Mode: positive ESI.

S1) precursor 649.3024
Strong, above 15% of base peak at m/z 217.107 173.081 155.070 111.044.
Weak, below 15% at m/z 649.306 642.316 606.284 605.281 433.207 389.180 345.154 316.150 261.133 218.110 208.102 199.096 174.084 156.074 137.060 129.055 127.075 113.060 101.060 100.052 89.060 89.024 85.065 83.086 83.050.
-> Best ion formula, uncertain: C30H49O15+. Confidence 0.66. Eluted at 5.5 min.
Peaks: 649.306 = C30H49O15+ (precursor) | 389.180 = C18H29O9+ | 217.107 = C10H17O5+ | 129.055 = C6H9O3+ | 127.075 = C7H11O2+ | 111.044 = C6H7O2+ | 83.050 = C5H7O+
Ranked candidates for C30H48O15 [M+H]+: O=C1CCCCC(=O)OCCOCCOC(=O)CCCCC(=O)OCCOCCOC(=O)CCCCC(=O)OCCOCCO1 (in silico), p=0.22 | none of these, p=0.78

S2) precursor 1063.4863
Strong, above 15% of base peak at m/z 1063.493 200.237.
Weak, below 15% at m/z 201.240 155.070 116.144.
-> Best ion formula, uncertain: C48H80NaO24+. This ion alone may not settle the call. Some main peaks are unassigned, so the spectrum may be mixed. Eluted at 5.5 min.

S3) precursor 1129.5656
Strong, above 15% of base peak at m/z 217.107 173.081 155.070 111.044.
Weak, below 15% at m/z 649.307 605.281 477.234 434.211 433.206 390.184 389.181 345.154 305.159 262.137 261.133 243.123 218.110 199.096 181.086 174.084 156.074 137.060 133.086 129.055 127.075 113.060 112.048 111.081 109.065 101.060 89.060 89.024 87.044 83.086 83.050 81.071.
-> C52H89O26+; most likely C26H44O13 as [2M+H]+. No structure assigned. This ion alone may not settle the call. Confidence 0.76. Eluted at 5.5 min.
Peaks: 261.133 = C12H21O6+ | 217.107 = C10H17O5+ | 199.096 = C10H15O4+ | 137.060 = C8H9O2+ | 129.055 = C6H9O3+ | 127.075 = C7H11O2+ | 111.044 = C6H7O2+ | 89.060 = C4H9O2+ | 83.050 = C5H7O+

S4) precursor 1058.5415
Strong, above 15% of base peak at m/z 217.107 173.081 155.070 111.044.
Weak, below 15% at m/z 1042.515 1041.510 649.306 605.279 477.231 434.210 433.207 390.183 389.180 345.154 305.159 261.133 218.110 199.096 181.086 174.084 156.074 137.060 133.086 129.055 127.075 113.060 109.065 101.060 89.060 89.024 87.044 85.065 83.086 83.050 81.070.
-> Best ion formula, uncertain: C48H84NO24+. Confidence 0.53. Eluted at 5.5 min.
Peaks: 261.133 = C12H21O6+ | 217.107 = C10H17O5+ | 199.096 = C10H15O4+ | 137.060 = C8H9O2+ | 129.055 = C6H9O3+ | 127.075 = C7H11O2+ | 111.044 = C6H7O2+ | 89.060 = C4H9O2+ | 83.050 = C5H7O+

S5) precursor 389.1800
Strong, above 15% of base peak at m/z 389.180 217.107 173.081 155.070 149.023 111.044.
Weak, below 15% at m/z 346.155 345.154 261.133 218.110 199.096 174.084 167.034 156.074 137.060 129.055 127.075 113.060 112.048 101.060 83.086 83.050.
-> [M+H]+ of C18H28O9; best candidate, uncertain: 1,4,7,14,17-pentaoxacyclotricosane-8,13,18,23-tetrone, O=C1CCCCC(=O)OCCOC(=O)CCCCC(=O)OCCOCCO1. Confidence 0.65. Eluted at 5.5 min.
Peaks: 389.180 = C18H29O9+ (precursor) | 345.154 = C16H25O8+ (C2H4O lost) | 261.133 = C12H21O6+ | 217.107 = C10H17O5+ | 149.023 = C8H5O3+ | 129.055 = C6H9O3+ | 127.075 = C7H11O2+ | 111.044 = C6H7O2+ | 83.050 = C5H7O+
Ranked candidates for C18H28O9 [M+H]+: 1,4,7,14,17-pentaoxacyclotricosane-8,13,18,23-tetrone, O=C1CCCCC(=O)OCCOC(=O)CCCCC(=O)OCCOCCO1, p=0.65 | none of these, p=0.35

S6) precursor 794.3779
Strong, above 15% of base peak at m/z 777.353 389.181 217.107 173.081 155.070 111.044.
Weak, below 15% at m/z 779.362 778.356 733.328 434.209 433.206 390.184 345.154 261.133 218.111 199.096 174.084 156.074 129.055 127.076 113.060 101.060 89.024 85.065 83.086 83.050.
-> Best ion formula, uncertain: C36H60NO18+. Confidence 0.56. Eluted at 5.5 min.
Peaks: 777.353 = C36H57O18+ (NH3 lost) | 345.154 = C16H25O8+ | 217.107 = C10H17O5+ | 129.055 = C6H9O3+ | 111.044 = C6H7O2+ | 83.050 = C5H7O+

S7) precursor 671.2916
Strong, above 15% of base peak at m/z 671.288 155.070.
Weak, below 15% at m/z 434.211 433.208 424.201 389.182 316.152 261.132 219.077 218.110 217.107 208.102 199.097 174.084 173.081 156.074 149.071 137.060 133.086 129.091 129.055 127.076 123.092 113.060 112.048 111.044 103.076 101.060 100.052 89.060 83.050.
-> C30H48NaO15+; most likely C30H48O15 as [M+Na]+. No structure assigned. Likely class: Carboxylic acids and derivatives. This ion alone may not settle the call. Confidence 0.89. Eluted at 5.5 min.
Peaks: 671.288 = C30H48NaO15+ (precursor) | 129.091 = C7H13O2+ | 129.055 = C6H9O3+ | 127.076 = C7H11O2+ | 111.044 = C6H7O2+ | 89.060 = C4H9O2+ | 83.050 = C5H7O+

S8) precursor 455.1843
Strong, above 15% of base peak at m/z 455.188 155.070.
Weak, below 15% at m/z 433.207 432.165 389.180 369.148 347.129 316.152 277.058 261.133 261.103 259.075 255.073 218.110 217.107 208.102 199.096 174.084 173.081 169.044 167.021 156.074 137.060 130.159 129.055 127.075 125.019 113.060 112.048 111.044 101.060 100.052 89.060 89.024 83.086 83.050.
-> [2M+Na]+ of C10H16O5; best candidate, uncertain: Lactone G (AA-DEG), O=C1CCCCC(=O)OCCOCCO1. This ion alone may not settle the call. Confidence 0.52. Eluted at 5.5 min.
Peaks: 455.188 = C20H32NaO10+ (precursor) | 255.073 = C8H15O9+ | 129.055 = C6H9O3+ | 127.075 = C7H11O2+ | 111.044 = C6H7O2+ | 101.060 = C5H9O2+ | 83.050 = C5H7O+

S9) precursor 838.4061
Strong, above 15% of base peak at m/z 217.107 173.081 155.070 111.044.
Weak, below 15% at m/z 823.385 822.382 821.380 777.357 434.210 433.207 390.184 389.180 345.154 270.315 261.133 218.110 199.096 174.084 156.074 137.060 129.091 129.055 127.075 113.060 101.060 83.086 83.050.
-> C38H64NO19+; most likely C38H60O19 as [M+NH4]+. No structure assigned. Confidence 0.89. Eluted at 5.6 min.
Peaks: 822.382 = C37H60NO19+ (CH4 lost) | 821.380 = C38H61O19+ (NH3 lost) | 217.107 = C10H17O5+ | 111.044 = C6H7O2+ | 83.050 = C5H7O+

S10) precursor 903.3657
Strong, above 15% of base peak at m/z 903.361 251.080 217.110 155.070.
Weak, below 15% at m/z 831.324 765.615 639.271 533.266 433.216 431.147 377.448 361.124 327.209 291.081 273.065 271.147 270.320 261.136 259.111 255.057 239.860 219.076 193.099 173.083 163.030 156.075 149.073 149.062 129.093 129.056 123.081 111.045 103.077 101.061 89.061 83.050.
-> C40H64KO20+; most likely C40H64O20 as [M+K]+. No structure assigned. This ion alone may not settle the call. Confidence 0.83. Eluted at 5.6 min.
Peaks: 903.361 = C40H64KO20+ (precursor) | 533.266 = C25H41O12+ | 261.136 = C12H21O6+ | 251.080 = C9H15O8+ | 219.076 = C11H16KO2+ | 193.099 = C10H18KO+ | 149.073 = C8H14K+ | 129.093 = C7H13O2+ | 129.056 = C6H9O3+ | 123.081 = C8H11O+ | 111.045 = C6H7O2+ | 103.077 = C5H11O2+ | 101.061 = C5H9O2+

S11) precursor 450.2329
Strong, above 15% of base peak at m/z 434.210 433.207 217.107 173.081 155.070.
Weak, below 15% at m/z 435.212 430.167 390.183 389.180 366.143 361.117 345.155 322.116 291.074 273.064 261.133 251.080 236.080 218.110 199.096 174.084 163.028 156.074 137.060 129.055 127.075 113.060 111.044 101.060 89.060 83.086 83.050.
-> [M+NH4]+ of C20H32O10, probably 1,4,7,14,17,20-hexaoxacyclohexacosane-8,13,21,26-tetrone, O=C1CCCCC(=O)OCCOCCOC(=O)CCCCC(=O)OCCOCCO1. Likely class: Carboxylic acids and derivatives. Confidence 0.73. Eluted at 5.6 min.
Peaks: 433.207 = C20H33O10+ (NH3 lost) | 389.180 = C18H29O9+ (C2H7NO lost) | 251.080 = C9H15O8+ | 217.107 = C10H17O5+ | 127.075 = C7H11O2+ | 111.044 = C6H7O2+ | 83.050 = C5H7O+
Ranked candidates for C20H32O10 [M+NH4]+: 1,4,7,14,17,20-hexaoxacyclohexacosane-8,13,21,26-tetrone, O=C1CCCCC(=O)OCCOCCOC(=O)CCCCC(=O)OCCOCCO1, p=0.73 | none of these, p=0.27

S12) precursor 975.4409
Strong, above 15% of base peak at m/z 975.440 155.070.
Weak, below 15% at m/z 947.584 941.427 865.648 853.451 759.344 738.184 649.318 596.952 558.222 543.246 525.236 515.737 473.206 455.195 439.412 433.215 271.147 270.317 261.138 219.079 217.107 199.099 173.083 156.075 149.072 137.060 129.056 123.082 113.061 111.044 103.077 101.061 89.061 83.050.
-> Best ion formula, uncertain: C44H72NaO22+. This ion alone may not settle the call. Confidence 0.60. Eluted at 5.6 min.
Peaks: 975.440 = C44H72NaO22+ (precursor) | 129.056 = C6H9O3+ | 123.082 = C8H11O+ | 111.044 = C6H7O2+ | 103.077 = C5H11O2+ | 89.061 = C4H9O2+ | 83.050 = C5H7O+

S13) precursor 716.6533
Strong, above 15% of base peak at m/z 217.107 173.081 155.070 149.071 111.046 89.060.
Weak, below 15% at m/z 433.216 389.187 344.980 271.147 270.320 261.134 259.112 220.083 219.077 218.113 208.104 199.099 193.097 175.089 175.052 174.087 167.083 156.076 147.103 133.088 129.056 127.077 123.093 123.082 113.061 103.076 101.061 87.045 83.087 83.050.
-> Small ions: 89.060 C4H9O2+, 87.045 C4H7O2+. Commonly read as 89.060 (polyethylene glycol unit), though other structures fit. No confident formula. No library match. Eluted at 5.6 min.

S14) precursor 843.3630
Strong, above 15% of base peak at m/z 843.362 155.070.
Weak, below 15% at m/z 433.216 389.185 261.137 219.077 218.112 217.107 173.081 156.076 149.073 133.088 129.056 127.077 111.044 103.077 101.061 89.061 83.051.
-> C38H60NaO19+; most likely C38H60O19 as [M+Na]+. No structure assigned. This ion alone may not settle the call. Confidence 0.80. Eluted at 5.7 min.
Peaks: 843.362 = C38H60NaO19+ (precursor) | 261.137 = C12H21O6+ | 219.077 = C14H12NaO+ | 129.056 = C6H9O3+ | 127.077 = C7H11O2+ | 111.044 = C6H7O2+ | 103.077 = C5H11O2+ | 89.061 = C4H9O2+ | 83.051 = C5H7O+

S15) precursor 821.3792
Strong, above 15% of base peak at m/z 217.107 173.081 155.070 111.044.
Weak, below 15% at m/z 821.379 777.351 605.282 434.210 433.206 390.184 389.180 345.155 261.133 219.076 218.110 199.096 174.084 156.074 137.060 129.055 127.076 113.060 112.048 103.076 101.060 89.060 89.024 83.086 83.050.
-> Best ion formula, uncertain: C38H61O19+. Confidence 0.58. Eluted at 5.7 min.
Peaks: 821.379 = C38H61O19+ (precursor) | 217.107 = C10H17O5+ | 129.055 = C6H9O3+ | 127.076 = C7H11O2+ | 111.044 = C6H7O2+ | 83.050 = C5H7O+
Ranked candidates for C38H60O19 [M+H]+: O=C1CCCCC(=O)OCCOCCOC(=O)CCCCC(=O)OCCOC(=O)CCCCC(=O)OCCOCCOC(=O)CCCCC(=O)OCCOCCO1 (in silico), p=0.18 | none of these, p=0.82

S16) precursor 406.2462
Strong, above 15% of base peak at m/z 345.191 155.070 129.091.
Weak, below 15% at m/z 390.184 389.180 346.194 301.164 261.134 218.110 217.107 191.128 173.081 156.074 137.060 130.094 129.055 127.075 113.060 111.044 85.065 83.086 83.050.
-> Formula candidates: C19H36NO8+ (78% of fragment height). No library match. Eluted at 5.7 min.

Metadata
Species: Homo sapiens
MS platform: Q Exactive
Study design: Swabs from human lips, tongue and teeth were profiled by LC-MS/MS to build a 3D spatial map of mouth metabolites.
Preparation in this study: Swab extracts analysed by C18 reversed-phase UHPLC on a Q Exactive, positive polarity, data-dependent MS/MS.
Material: mouth swab
Method: C18 RP-UHPLC, Q Exactive, positive mode
Project: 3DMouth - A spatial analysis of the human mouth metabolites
Keywords: Human, Swab, Mouth, Teeth
